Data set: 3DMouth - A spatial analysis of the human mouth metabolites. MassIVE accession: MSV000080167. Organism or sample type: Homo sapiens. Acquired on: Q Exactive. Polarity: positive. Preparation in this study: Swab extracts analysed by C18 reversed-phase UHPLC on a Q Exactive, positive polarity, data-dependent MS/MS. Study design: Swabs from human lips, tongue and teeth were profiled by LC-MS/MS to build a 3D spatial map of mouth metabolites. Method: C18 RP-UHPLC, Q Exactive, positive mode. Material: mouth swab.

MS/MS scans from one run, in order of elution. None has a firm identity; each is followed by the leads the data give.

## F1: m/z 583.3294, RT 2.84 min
strong (>30%): 583.3295 [precursor]
medium (5-30%): 303.0946 [C9H19O11+]
weak (<5%): 304.0981
-> Tentatively COCCOCCOCCOCCOCCOCCOCCOCCOCCOCCOCCOCCO (C25H52O13, [M+Na]+). Class: Organooxygen compounds. Another ion of the same compound would help confirm this. Confidence 0.65.

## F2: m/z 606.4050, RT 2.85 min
strong (>30%): 89.0602 [C4H9O2+] 103.0757 [C5H11O2+] 133.0859 [C6H13O3+] 147.1015 [C7H15O3+] 606.4048 [precursor]
medium (5-30%): 87.0446 [C4H7O2+] 104.0788 117.0910 [C6H13O2+] 177.1120 [C8H17O4+] 221.1383 [C10H21O5+] 561.3479 [C25H53O13+]
weak (<5%): 90.0636 131.0703 [C6H11O3+] 134.0891 193.0964
-> Ion C27H60NO13+, likely [M+NH4]+ of C27H56O13; structure open. Class: Organooxygen compounds. Confidence 0.73.
Chance of each structure for C27H56O13 [M+NH4]+: CCOCCOCCOCCOCCOCCOCCOCCOCCOCCOCCOCCOCCOC: 0.40; CCCOCCOCCOCCOCCOCCOCCOCCOCCOCCOCCOCCOCCO: 0.06; other: 0.54

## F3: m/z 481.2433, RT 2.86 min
strong (>30%): 481.2418 [precursor]
weak (<5%): 89.0611 [C4H9O2+] 155.0704 173.0832 217.1096 271.1187 345.1891 [C17H29O7+]
-> Best ion formula, uncertain: C20H42KO10+. Another ion of the same compound would help confirm this. Confidence 0.70.

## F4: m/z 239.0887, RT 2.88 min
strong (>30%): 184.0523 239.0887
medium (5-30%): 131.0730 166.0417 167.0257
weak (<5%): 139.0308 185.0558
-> Ion formula C10H16NaO5+; adduct and structure open. Another ion of the same compound would help confirm this.

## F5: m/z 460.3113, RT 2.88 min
strong (>30%): 103.0757 [C5H11O2+] 147.1015 [C7H15O3+]
medium (5-30%): 89.0602 [C4H9O2+] 104.0790 460.3111 [precursor]
weak (<5%): 133.0859 [C6H13O3+]
-> Tentatively COCCOCCOCCOCCOCCOCCOCCOCCOCCOC (C20H42O10, [M+NH4]+). Class: Organooxygen compounds. Confidence 0.64.
Chance of each structure for C20H42O10 [M+NH4]+: COCCOCCOCCOCCOCCOCCOCCOCCOCCOC: 0.64; other: 0.36

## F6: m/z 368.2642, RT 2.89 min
strong (>30%): 89.0602 [C4H9O2+] 133.0859 [C6H13O3+] 177.1120 [C8H17O4+]
medium (5-30%): 86.0969 [C5H12N+] 87.0446 [C4H7O2+] 90.0634 123.0918 131.0703 [C6H11O3+] 283.1747 [C12H27O7+] 297.1340 368.2639 [precursor]
weak (<5%): 100.0761 [C5H10NO+] 134.0893 178.1154 323.2061 [C15H31O7+]
-> Best ion formula, uncertain: C17H38NO7+. Another ion of the same compound would help confirm this. Confidence 0.54.

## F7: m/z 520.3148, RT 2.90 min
strong (>30%): 103.0757 [C5H11O2+] 147.0471 [C6H11O2S+]
medium (5-30%): 95.0163 [C2H7O2S+] 104.0790 147.1014 [C7H15O3+] 191.0732 [C8H15O3S+] 235.0993 [C10H19O4S+]
weak (<5%): 77.0059 [C2H5OS+] 179.0732
-> Best ion formula, uncertain: C22H50NO10S+. Confidence 0.85.

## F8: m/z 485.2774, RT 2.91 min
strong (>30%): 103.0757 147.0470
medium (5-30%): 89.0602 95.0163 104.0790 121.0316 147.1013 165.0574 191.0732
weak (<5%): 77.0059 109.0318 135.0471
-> Formula candidates: C22H45O9S+ (93% of fragment height). Top candidate: [M+H]+ of C22H44O9S. Assuming C22H45O9S+: fragment formulas: 191.0732 C8H15O3S+, 165.0574 C6H13O3S+, 147.1013 C7H15O3+, 147.0470 C6H11O2S+, 135.0471 C5H11O2S+, 121.0316 C4H9O2S+, 109.0318 C3H9O2S+, 103.0757 C5H11O2+, 95.0163 C2H7O2S+, 89.0602 C4H9O2+, 77.0059 C2H5OS+.

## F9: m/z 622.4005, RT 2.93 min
strong (>30%): 89.0602 [C4H9O2+] 103.0757 [C5H11O2+] 133.0859 [C6H13O3+] 147.1014 [C7H15O3+]
medium (5-30%): 87.0445 [C4H7O2+] 104.0789 117.0911 [C6H13O2+] 177.1120 [C8H17O4+]
weak (<5%): 90.0635 131.0702 [C6H11O3+] 134.0891 605.3739 [C27H57O14+]
-> Tentatively COCCOCCOCCOCCOCCOCCOCCOCCOCCOCCOCCOCCOCCO (C27H56O14, [M+NH4]+). Class: Organooxygen compounds. Confidence 0.65.
Chance of each structure for C27H56O14 [M+NH4]+: COCCOCCOCCOCCOCCOCCOCCOCCOCCOCCOCCOCCOCCO: 0.65; other: 0.35

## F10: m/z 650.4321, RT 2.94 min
strong (>30%): 89.0602 [C4H9O2+] 103.0757 [C5H11O2+] 133.0859 [C6H13O3+] 147.1014 [C7H15O3+] 650.4316 [precursor]
medium (5-30%): 87.0446 [C4H7O2+] 104.0803 117.0926 134.0912 177.1120 [C8H17O4+] 193.1001 387.1588 605.3745 [C27H57O14+]
weak (<5%): 131.0722
-> Ion C29H64NO14+, likely [M+NH4]+ of C29H60O14; structure open. Confidence 0.86.
Chance of each structure for C29H60O14 [M+NH4]+: CCOCCOCCOCCOCCOCCOCCOCCOCCOCCOCCOCCOCCOCCOC: 0.30; other: 0.70

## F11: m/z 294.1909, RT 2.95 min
strong (>30%): 87.0446 [C4H7O2+] 89.0602 [C4H9O2+] 103.0757 [C5H11O2+] 133.0860 [C6H13O3+] 187.0963
medium (5-30%): 85.0654 [C5H9O+] 104.0791 111.0442 [C6H7O2+] 115.0768 [C6H11O2+] 129.0545 [C6H9O3+] 129.0925 147.1015 [C7H15O3+] 155.0702 156.0754 173.0831 181.0623 188.0996 250.1586 261.1378
weak (<5%): 83.0867 [C6H11+] 159.0693 161.0824 217.1098
-> Best ion formula, uncertain: C13H28NO6+. This spectrum alone may not be enough to confirm it. Confidence 0.62.
Chance of each structure for C13H27NO6 [M+H]+: 1,4,7,10,13,16-hexaoxacyclooctadec-2-ylmethanamine, NCC1COCCOCCOCCOCCOCCO1: 0.13; other: 0.87

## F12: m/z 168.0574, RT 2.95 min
strong (>30%): 168.0573 [precursor]
medium (5-30%): 115.0544 116.0625 [C9H8+•] 124.0463 151.0308 [C9H8Cl+]
weak (<5%): 84.9609 91.0233 100.0296 102.0334 107.0870 111.0398 111.0455 116.9673 117.0586 117.0671 119.0031 132.0808 [C9H10N+] 133.0516 133.0664 133.0889 [C9H11N+•] 137.0377 146.0410 147.0576 152.0347 153.0302 163.0297
-> Best ion formula, uncertain: C9H11ClN+. May be an in-source fragment. Confidence 0.79.

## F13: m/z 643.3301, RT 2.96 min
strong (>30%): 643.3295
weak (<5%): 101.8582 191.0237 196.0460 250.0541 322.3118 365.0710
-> Ion formula C27H56KO14+; adduct and structure open. Another ion of the same compound would help confirm this.

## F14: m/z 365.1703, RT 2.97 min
strong (>30%): 155.0701 213.1020 [C13H13N2O+] 259.1074 [C14H15N2O3+] 365.1703 [precursor]
medium (5-30%): 83.0497 [C5H7O+] 111.0443 [C6H7O2+] 127.0755 [C7H11O2+] 149.0709 [C8H9N2O+] 156.0735 173.0809 175.0500 [C9H7N2O2+] 193.0970 [C10H13N2O2+] 214.1055 215.1177 [C13H15N2O+] 217.1073 231.1125 [C13H15N2O2+] 233.1283 [C13H17N2O2+] 241.0967 [C11H15NO5+•] 260.1106 277.1539 [C15H21N2O3+] 303.1335 [C16H19N2O4+] 321.1440 [C16H21N2O5+] 347.1599 [C18H23N2O5+]
weak (<5%): 129.0546 [C6H9O3+]
-> Ion C18H25N2O6+, likely [M+H]+ of C18H24N2O6; structure open. Confidence 0.89.

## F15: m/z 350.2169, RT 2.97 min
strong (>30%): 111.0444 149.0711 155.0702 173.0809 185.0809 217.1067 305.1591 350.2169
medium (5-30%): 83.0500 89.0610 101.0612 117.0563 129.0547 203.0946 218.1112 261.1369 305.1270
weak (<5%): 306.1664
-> Formula candidates: C16H32NO7+ (71% of fragment height). Assuming C16H32NO7+: assigned ions: 305.1591 C14H25O7+, 185.0809 C9H13O4+, 129.0547 C6H9O3+, 111.0444 C6H7O2+, 89.0610 C4H9O2+, 83.0500 C5H7O+. Neutral losses: C2H7N to 305.1591.
